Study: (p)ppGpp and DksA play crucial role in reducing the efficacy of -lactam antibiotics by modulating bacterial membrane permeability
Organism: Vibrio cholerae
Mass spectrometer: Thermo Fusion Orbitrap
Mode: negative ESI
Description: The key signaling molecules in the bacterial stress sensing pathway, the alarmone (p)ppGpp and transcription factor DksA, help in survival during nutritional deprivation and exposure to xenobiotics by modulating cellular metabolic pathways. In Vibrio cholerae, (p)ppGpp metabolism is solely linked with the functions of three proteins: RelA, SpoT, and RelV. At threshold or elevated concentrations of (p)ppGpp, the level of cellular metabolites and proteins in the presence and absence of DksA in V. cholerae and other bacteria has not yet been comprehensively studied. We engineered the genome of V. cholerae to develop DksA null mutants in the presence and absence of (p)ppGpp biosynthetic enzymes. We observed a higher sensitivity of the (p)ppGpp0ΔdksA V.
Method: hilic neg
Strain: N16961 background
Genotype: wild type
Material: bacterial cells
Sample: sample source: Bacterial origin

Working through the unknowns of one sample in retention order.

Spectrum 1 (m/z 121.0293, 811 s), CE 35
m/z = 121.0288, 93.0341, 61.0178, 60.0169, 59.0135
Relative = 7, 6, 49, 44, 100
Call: Likely formula C7H6O2 ([M-H]-, ion C7H5O2-).

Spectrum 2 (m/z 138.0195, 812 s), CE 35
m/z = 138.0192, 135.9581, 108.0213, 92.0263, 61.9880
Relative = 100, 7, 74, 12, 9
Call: The ion is C6H4NO3-.

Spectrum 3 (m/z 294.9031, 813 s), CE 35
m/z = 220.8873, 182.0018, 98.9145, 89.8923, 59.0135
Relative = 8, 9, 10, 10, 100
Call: Probably not a sample metabolite as such: salt cluster ion, C4H6O8ClK2-. A better scan would help confirm this.

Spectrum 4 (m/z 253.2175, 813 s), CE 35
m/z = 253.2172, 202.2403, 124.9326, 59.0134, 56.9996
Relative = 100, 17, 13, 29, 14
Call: Tentative composition C16H29O2-.

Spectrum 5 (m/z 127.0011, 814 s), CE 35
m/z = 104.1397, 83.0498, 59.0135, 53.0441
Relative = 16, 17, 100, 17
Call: Likely formula C3H6O4 ([M+Na-2H]-, ion C3H4NaO4-). Another ion of the same compound would help confirm this.
Peaks:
  59.0135 = C2H3O2- (CHNaO2 lost)

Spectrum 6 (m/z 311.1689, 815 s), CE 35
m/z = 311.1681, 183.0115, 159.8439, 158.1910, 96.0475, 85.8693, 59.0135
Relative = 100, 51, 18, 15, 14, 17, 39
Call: Tentative composition C17H27O3S-. A better scan would help confirm this. The spectrum may be mixed.
Peaks:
  59.0135 = C2H3O2-
  183.0115 = C8H7O3S-
  311.1681 = precursor

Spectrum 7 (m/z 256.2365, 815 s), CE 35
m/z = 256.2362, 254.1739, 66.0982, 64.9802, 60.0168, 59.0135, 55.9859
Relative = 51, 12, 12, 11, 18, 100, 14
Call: Likely formula C16H32O2 ([M-H]-, ion C16H31O2-). The selected precursor is its M+1 isotope peak.

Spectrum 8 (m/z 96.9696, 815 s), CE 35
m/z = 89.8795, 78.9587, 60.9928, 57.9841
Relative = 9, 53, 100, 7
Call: Likely formula CH3ClO3 ([M-H]-, ion CH2ClO3-). A better scan would help confirm this.
Peaks:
  60.9928 = CHO3- (HCl lost)
  78.9587 = CClO2- (H2O lost)
Possible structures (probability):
  chloromethanetriol, OC(O)(O)Cl as [M-H]- (0.28)
  Carbonic acid, O=C(O)O as [M+Cl]- (0.09)
  none of these (0.63)

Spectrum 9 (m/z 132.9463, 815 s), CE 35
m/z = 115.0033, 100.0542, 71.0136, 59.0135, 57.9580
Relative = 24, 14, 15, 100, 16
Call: No annotation.

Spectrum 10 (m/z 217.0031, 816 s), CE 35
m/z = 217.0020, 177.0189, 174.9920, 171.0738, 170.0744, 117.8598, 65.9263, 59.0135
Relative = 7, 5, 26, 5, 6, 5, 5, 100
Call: Candidate ion formulas, none certain: C4H11O6P2-, score 0.18. Neutral losses: C2H2O to 174.9920.

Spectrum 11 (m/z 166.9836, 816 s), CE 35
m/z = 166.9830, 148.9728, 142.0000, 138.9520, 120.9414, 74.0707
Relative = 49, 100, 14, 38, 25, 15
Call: Reads as inorganic or metal-containing ion.

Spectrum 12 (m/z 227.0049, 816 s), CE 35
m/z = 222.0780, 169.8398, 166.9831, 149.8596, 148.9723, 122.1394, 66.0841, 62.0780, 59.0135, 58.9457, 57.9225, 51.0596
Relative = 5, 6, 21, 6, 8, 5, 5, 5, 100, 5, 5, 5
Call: Candidate ion formulas, none certain: C6H11O5S2-, score 0.11. Neutral losses: C2H4O2 to 166.9831.

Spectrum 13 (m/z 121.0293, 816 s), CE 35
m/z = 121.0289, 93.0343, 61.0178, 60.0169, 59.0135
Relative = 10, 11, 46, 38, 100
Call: Likely formula C7H6O2 ([M-H]-, ion C7H5O2-).

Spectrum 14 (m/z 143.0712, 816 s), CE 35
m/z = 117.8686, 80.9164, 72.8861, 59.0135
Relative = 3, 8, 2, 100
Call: Likely formula C7H12O3 ([M-H]-, ion C7H11O3-). The spectrum may be mixed.
Peaks:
  59.0135 = C2H3O2- (C5H8O lost)

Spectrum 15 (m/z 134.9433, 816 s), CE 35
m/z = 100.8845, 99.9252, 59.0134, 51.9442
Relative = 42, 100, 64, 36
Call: Reads as inorganic or metal-containing ion. The spectrum may be mixed.

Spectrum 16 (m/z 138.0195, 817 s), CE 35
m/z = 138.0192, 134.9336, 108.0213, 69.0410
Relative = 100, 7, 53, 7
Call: Likely formula C6H5NO3 ([M-H]-, ion C6H4NO3-).

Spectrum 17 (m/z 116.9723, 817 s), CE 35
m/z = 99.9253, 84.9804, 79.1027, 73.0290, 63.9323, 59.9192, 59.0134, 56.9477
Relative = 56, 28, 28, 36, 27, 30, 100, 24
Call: No annotation.

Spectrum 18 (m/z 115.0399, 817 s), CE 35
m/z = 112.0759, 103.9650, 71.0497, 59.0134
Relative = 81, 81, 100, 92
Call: Tentative composition C5H7O3-.
Peaks:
  59.0134 = C2H3O2- (C3H4O lost)
  71.0497 = C4H7O- (CO2 lost)

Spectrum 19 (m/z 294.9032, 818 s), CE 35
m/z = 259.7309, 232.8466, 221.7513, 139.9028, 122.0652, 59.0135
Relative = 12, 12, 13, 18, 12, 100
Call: Probably not a sample metabolite as such: salt cluster ion, C4H6O8ClK2-. A better scan would help confirm this.

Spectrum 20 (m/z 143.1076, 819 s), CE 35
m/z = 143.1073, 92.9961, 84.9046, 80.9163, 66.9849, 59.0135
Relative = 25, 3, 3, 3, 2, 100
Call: Likely formula C8H16O2 ([M-H]-, ion C8H15O2-).
Peaks:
  59.0135 = C2H3O2- (C6H12 lost)
  143.1073 = precursor
Possible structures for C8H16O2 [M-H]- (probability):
  Hexyl acetate, CCCCCCOC(C)=O (0.25)
  none of these (0.75)

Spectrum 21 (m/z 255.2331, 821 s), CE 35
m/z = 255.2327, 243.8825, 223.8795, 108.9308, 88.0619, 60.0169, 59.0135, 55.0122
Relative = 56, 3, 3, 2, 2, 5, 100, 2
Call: Likely formula C16H32O2 ([M-H]-, ion C16H31O2-).
Peaks:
  59.0135 = C2H3O2-
  255.2327 = precursor
Possible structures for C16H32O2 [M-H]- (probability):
  Tetradecyl acetate, CCCCCCCCCCCCCCOC(C)=O (0.13)
  none of these (0.87)

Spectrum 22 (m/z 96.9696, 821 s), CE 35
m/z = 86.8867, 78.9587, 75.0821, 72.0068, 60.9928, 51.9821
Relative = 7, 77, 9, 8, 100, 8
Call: Likely formula CH3ClO3 ([M-H]-, ion CH2ClO3-). A better scan would help confirm this.
Peaks:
  60.9928 = CHO3- (HCl lost)
  78.9587 = CClO2- (H2O lost)
Possible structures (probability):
  chloromethanetriol, OC(O)(O)Cl as [M-H]- (0.25)
  Carbonic acid, O=C(O)O as [M+Cl]- (0.08)
  none of these (0.67)

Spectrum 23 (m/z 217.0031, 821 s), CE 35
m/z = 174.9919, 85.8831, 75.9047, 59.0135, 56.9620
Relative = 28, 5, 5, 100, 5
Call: Neutral losses: C2H2O to 174.9919.

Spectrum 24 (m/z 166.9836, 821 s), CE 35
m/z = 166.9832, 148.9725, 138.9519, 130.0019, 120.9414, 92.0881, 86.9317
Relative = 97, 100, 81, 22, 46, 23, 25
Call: Reads as inorganic or metal-containing ion. A better scan would help confirm this.

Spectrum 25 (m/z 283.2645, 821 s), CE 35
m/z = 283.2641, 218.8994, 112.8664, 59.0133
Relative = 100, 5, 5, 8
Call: Tentative composition C18H35O2-.
